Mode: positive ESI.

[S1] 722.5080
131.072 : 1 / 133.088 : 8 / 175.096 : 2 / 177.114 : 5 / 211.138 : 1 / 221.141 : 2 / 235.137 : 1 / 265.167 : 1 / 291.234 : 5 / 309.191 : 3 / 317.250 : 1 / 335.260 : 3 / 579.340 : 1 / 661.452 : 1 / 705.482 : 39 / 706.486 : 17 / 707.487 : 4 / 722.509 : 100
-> Best ion formula, uncertain: C37H72NO12+. RT 9.4 min.

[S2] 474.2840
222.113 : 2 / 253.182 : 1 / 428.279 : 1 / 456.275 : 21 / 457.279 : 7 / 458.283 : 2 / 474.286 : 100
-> Best ion formula, uncertain: C27H40NO6+. RT 7.5 min.
Peak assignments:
222.113 = C12H16NO3+
428.279 = C26H38NO4+ (CH2O2 lost)
456.275 = C27H38NO5+ (H2O lost)
474.286 = precursor

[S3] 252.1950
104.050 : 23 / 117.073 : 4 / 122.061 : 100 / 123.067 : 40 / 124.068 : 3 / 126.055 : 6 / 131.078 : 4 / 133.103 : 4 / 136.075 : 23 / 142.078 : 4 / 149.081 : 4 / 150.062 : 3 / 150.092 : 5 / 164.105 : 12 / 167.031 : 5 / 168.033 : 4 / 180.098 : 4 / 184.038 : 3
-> Best ion formula, uncertain: C15H26NO2+. RT 5.0 min.
Peak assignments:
122.061 = C7H8NO+
123.067 = C7H9NO+•
126.055 = C6H8NO2+
136.075 = C8H10NO+

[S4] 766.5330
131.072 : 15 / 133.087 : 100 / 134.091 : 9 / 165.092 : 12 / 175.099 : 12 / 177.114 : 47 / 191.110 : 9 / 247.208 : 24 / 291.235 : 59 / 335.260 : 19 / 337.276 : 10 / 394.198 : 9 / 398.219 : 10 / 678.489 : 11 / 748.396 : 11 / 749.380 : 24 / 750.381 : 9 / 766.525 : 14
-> The ion is C39H76NO13+. RT 9.5 min.

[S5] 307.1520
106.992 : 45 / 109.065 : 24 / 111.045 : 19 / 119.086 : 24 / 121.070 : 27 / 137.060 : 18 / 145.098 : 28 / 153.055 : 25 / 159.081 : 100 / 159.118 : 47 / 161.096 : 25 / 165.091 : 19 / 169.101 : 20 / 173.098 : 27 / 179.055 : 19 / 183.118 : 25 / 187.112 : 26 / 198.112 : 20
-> Best ion formula, uncertain: C17H23O5+. RT 5.0 min.

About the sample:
Species named by the depositors: Fungus from Brazilian amazon
Acquired on: Xevo G2-S QTof
Setting: Brazilian Amazon
Method: Xevo G2-S QTof
Title: Metabolomic of Fungus from Brazilian amazon
